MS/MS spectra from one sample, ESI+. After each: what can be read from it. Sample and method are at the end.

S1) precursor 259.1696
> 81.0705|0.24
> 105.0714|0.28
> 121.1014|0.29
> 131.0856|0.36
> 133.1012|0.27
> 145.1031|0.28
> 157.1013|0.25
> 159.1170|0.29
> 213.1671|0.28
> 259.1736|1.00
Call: Candidate ion formulas, none certain: C17H23O2+ (score 0.90, explains 79%). Under C17H23O2+: assigned ions: 159.1170 C12H15+, 157.1013 C12H13+, 133.1012 C10H13+, 131.0856 C10H11+, 121.1014 C9H13+, 81.0705 C6H9+. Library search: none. RT 255 s.

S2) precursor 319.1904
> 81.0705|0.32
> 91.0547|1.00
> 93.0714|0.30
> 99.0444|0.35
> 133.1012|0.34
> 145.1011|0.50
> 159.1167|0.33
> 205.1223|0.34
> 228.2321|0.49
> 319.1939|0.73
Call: By mass alone: 159.1167 C12H15+, 145.1011 C11H13+, 133.1012 C10H13+, 99.0444 C5H7O2+, 91.0547 C7H7+, 81.0705 C6H9+. No formula scored well. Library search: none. RT 242 s.

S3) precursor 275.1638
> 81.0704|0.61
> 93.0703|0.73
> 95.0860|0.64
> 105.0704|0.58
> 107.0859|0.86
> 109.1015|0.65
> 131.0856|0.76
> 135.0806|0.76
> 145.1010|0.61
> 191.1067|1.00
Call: Candidate ion formulas, none certain: C17H23O3+ (score 0.89, explains 95%). Under C17H23O3+: fragment formulas: 191.1067 C12H15O2+, 145.1010 C11H13+, 135.0806 C9H11O+, 131.0856 C10H11+, 109.1015 C8H13+, 107.0859 C8H11+, 105.0704 C8H9+, 95.0860 C7H11+, 93.0703 C7H9+, 81.0704 C6H9+. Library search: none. RT 233 s.

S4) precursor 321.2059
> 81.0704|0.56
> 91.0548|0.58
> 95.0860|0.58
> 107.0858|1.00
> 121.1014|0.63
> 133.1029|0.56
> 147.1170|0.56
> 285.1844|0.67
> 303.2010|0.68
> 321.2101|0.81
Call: Precursor loses 2 H2O to 285.1844. By mass alone: 147.1170 C11H15+, 121.1014 C9H13+, 107.0858 C8H11+, 95.0860 C7H11+, 91.0548 C7H7+, 81.0704 C6H9+. No formula scored well. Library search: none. RT 256 s.

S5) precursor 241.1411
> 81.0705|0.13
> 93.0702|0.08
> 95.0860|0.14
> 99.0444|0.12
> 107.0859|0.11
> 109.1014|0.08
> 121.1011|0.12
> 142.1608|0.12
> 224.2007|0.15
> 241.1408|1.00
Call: The ion is C11H22NaO4+. Another ion of the same compound would help confirm this. RT 235 s.

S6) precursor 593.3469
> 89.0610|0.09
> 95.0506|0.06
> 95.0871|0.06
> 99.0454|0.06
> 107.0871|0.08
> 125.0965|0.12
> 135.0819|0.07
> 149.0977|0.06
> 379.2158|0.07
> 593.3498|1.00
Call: By mass alone: 125.0965 C8H13O+. No formula scored well. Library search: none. RT 262 s.

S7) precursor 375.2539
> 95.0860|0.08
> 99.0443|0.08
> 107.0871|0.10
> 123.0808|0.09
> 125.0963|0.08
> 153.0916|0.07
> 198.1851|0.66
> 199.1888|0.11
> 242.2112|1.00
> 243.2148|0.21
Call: By mass alone: 125.0963 C8H13O+, 123.0808 C8H11O+, 99.0443 C5H7O2+, 95.0860 C7H11+. No formula scored well. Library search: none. RT 212 s.

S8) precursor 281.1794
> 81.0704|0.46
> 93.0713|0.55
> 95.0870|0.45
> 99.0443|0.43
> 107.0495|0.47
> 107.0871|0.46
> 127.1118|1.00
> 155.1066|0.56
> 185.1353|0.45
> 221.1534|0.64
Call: By mass alone: 81.0704 C6H9+. No formula scored well. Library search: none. RT 207 s.

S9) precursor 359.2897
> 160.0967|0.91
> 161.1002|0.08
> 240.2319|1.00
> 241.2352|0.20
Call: Candidate ion formulas, none certain: C19H39N2O4+ (score 0.71, explains 79%). If right, neutral C19H38N2O4, [M+H]+. Under C19H39N2O4+: main product ions: 240.2319 C15H30NO+, 160.0967 C7H14NO3+. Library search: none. RT 252 s.

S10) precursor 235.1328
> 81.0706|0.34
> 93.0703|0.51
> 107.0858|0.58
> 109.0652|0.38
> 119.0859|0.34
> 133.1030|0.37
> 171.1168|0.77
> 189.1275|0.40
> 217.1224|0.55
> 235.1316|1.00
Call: Precursor loses H2O to 217.1224, CH2O2 to 189.1275, CH2O2 + H2O to 171.1168. By mass alone: 171.1168 C13H15+, 119.0859 C9H11+, 109.0652 C7H9O+, 107.0858 C8H11+, 93.0703 C7H9+, 81.0706 C6H9+. No formula scored well. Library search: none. RT 207 s.

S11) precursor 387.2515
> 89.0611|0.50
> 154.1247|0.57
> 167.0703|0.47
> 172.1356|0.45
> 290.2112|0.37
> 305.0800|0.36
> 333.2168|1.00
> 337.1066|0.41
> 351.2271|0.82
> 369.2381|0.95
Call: No formula scored well. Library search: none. RT 204 s.

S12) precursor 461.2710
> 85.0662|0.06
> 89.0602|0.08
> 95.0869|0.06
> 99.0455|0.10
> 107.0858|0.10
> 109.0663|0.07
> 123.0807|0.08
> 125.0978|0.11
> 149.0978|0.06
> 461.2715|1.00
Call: Ion formula probably C21H42NaO9+. Another ion of the same compound would help confirm this. RT 212 s.

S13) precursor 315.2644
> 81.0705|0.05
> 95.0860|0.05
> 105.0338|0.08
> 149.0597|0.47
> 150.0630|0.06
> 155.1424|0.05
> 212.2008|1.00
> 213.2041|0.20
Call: Tentatively 2-[3-(decanoylamino)propyl-dimethylazaniumyl]acetate, CCCCCCCCCC(=O)NCCC[N+](C)(C)CC(=O)[O-] (C17H34N2O3, [M+H]+). (p = 0.65). RT 226 s.
Annotated peaks: m/z 81.0705 C6H9+; m/z 95.0860 C7H11+; m/z 105.0338 C7H5O+; m/z 149.0597 C9H9O2+; m/z 155.1424 C10H19O+; m/z 212.2008 C13H26NO+
Candidates for C17H34N2O3 [M+H]+, with the chance of each: 2-[3-(decanoylamino)propyl-dimethylazaniumyl]acetate, CCCCCCCCCC(=O)NCCC[N+](C)(C)CC(=O)[O-] (0.65); none of these (0.35)

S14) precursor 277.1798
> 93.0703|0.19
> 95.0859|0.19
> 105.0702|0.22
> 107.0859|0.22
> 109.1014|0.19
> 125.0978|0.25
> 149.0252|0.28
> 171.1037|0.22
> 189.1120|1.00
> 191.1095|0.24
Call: The ion is C17H25O3+. A better scan would help confirm this. Some main peaks are unassigned, so the spectrum may be mixed. RT 204 s.

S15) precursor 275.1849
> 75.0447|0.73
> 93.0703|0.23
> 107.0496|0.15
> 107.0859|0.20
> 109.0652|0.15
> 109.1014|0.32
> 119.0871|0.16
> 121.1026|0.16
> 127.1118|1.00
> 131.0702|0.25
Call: Ion formula probably C14H27O5+. RT 220 s.
Annotated peaks: m/z 75.0447 C3H7O2+; m/z 93.0703 C7H9+; m/z 107.0496 C7H7O+; m/z 107.0859 C8H11+; m/z 109.0652 C7H9O+; m/z 109.1014 C8H13+; m/z 127.1118 C8H15O+; m/z 131.0702 C6H11O3+

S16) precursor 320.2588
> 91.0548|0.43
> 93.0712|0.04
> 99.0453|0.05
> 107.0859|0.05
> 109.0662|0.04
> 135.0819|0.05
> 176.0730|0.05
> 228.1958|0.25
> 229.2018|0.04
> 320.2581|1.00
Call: By mass alone: 107.0859 C8H11+, 91.0548 C7H7+. Candidate ion formulas, none certain: C20H34NO2+ (score 0.24, explains 28%). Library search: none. RT 218 s.

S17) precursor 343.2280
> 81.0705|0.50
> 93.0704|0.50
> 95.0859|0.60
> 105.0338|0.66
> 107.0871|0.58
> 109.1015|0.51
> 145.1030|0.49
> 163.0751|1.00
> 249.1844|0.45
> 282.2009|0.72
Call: Ion formula probably C22H31O3+. (p = 0.86). RT 214 s.
Annotated peaks: m/z 81.0705 C6H9+; m/z 93.0704 C7H9+; m/z 95.0859 C7H11+; m/z 105.0338 C7H5O+; m/z 109.1015 C8H13+; m/z 163.0751 C10H11O2+; m/z 249.1844 C16H25O2+ (loss of C6H6O)

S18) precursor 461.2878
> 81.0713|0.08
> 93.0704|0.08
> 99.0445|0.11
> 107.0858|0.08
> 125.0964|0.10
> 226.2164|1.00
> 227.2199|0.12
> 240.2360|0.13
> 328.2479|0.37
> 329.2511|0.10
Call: By mass alone: 125.0964 C8H13O+, 107.0858 C8H11+, 99.0445 C5H7O2+, 93.0704 C7H9+. No formula scored well. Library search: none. RT 255 s.

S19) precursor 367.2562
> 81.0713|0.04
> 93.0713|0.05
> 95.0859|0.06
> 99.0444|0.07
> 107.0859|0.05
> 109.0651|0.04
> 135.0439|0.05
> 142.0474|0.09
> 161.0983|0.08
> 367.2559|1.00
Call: Ion C18H36N2NaO4+, likely [M+Na]+ of C18H36N2O4; structure open. RT 254 s.

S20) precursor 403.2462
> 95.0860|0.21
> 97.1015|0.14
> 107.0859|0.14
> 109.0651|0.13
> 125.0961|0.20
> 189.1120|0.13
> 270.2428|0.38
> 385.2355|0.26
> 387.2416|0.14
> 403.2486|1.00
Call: Precursor loses H2O to 385.2355. By mass alone: 109.0651 C7H9O+, 107.0859 C8H11+, 97.1015 C7H13+, 95.0860 C7H11+. No formula scored well. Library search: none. RT 236 s.

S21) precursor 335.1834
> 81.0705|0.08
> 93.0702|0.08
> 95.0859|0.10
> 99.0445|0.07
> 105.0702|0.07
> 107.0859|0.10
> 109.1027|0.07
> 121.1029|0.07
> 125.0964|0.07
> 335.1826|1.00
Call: Ion formula probably C17H28NaO5+. Another ion of the same compound would help confirm this. RT 253 s.

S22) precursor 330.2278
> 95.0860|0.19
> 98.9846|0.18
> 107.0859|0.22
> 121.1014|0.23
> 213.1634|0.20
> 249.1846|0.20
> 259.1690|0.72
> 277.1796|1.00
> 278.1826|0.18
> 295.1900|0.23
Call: Ion C17H32NO5+, likely [M+NH4]+ of C17H28O5; structure open. (p = 0.87). RT 254 s.
Annotated peaks: m/z 95.0860 C7H11+; m/z 107.0859 C8H11+; m/z 121.1014 C9H13+; m/z 213.1634 C16H21+; m/z 249.1846 C16H25O2+ (loss of CH7NO3); m/z 259.1690 C17H23O2+ (loss of H9NO3); m/z 277.1796 C17H25O3+ (loss of 2 H2O + NH3); m/z 295.1900 C17H27O4+ (loss of H2O + NH3)

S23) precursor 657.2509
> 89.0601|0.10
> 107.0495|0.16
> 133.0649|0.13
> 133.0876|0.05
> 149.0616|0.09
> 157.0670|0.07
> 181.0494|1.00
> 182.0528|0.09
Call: By mass alone: 107.0495 C7H7O+, 89.0601 C4H9O2+. No formula scored well. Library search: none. RT 205 s.

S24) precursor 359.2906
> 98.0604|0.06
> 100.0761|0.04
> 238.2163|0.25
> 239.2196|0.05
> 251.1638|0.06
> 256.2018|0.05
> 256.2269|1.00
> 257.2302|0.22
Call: By mass alone: 98.0604 C5H8NO+. Candidate ion formulas, none certain: C19H39N2O4+ (score 0.24, explains 70%). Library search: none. RT 230 s.

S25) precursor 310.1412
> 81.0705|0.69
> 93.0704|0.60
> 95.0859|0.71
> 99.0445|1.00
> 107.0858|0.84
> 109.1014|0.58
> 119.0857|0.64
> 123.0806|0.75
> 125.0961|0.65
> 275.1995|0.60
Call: By mass alone: 123.0806 C8H11O+, 119.0857 C9H11+, 109.1014 C8H13+, 107.0858 C8H11+, 99.0445 C5H7O2+, 95.0859 C7H11+, 93.0704 C7H9+, 81.0705 C6H9+. No formula scored well. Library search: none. RT 239 s.

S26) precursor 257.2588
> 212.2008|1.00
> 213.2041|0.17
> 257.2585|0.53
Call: [M+H]+ of C15H32N2O, probably N-[3-(dimethylamino)propyl]decanamide, CCCCCCCCCC(=O)NCCCN(C)C. Likely class: Fatty Acyls. (p = 0.79). RT 224 s.
Annotated peaks: m/z 212.2008 C13H26NO+ (loss of C2H7N); m/z 257.2585 precursor
Candidates for C15H32N2O [M+H]+, with the chance of each: N-[3-(dimethylamino)propyl]decanamide, CCCCCCCCCC(=O)NCCCN(C)C (0.79); none of these (0.21)

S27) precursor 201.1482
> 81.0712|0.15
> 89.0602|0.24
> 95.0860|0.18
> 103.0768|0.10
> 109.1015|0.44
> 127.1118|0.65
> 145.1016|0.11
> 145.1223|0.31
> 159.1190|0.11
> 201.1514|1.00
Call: By mass alone: 109.1015 C8H13+, 95.0860 C7H11+, 89.0602 C4H9O2+. Candidate ion formulas, none certain: C11H21O3+ (score 0.46, explains 46%). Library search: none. RT 244 s.

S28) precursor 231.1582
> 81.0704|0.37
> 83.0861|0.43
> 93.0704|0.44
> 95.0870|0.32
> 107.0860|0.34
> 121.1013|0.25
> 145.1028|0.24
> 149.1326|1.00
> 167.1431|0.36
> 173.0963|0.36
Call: Precursor loses CH2O2 + H2O to 167.1431. By mass alone: 83.0861 C6H11+, 81.0704 C6H9+. Candidate ion formulas, none certain: C12H23O4+ (score 0.19, explains 43%). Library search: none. RT 241 s.

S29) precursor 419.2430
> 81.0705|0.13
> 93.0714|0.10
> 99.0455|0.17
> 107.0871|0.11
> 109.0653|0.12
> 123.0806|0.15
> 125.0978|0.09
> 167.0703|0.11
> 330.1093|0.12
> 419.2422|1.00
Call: The ion is C24H35O6+. RT 214 s.

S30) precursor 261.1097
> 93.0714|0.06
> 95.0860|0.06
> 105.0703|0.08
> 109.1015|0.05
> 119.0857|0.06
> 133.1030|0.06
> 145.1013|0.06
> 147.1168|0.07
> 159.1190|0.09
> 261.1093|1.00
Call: Ion C13H18NaO4+, likely [M+Na]+ of C13H18O4; structure open. RT 218 s.

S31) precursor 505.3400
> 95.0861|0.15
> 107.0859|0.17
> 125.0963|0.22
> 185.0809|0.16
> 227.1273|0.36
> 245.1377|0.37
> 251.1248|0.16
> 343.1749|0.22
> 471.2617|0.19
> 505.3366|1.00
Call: By mass alone: 125.0963 C8H13O+, 107.0859 C8H11+, 95.0861 C7H11+. No formula scored well. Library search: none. RT 239 s.

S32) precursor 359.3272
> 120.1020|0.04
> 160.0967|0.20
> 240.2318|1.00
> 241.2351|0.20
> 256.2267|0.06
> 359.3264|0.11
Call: Likely CCCCCCCCCCCC(=O)NCCC[N+](C)(C)CC(O)CO or a close isomer (C20H43N2O3, [M]+). Likely class: Fatty Acyls. (p = 0.73). RT 253 s.
Annotated peaks: m/z 120.1020 C5H14NO2+; m/z 160.0967 C7H14NO3+; m/z 240.2318 C15H30NO+; m/z 256.2267 C15H30NO2+; m/z 359.3264 precursor
Candidates for C20H43N2O3 [M]+, with the chance of each: CCCCCCCCCCCC(=O)NCCC[N+](C)(C)CC(O)CO (0.73); none of these (0.27)

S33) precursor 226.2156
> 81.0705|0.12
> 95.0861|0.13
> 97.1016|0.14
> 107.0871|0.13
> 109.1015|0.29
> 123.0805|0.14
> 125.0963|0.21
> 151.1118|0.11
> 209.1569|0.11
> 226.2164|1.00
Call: Ion formula probably C14H28NO+. May be an in-source fragment. RT 256 s.

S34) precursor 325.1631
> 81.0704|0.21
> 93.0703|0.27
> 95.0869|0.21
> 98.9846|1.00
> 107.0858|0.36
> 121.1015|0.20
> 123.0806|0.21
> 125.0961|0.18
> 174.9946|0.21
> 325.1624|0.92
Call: By mass alone: 123.0806 C8H11O+, 121.1015 C9H13+, 107.0858 C8H11+, 93.0703 C7H9+, 81.0704 C6H9+. Candidate ion formulas, none certain: C11H26N4O5P+ (score 0.12, explains 78%). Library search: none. RT 247 s.

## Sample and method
Study organism: Bike
MS platform: Q Exactive
Preparation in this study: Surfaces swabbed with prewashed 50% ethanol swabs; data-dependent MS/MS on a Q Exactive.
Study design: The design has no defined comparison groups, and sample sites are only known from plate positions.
This injection: setting: bike and helmet surfaces; material: swab of bike, helmet or lock surface; extract: 50% ethanol swab
Dataset: Wide MS Course Human Habitat Group 1
MassIVE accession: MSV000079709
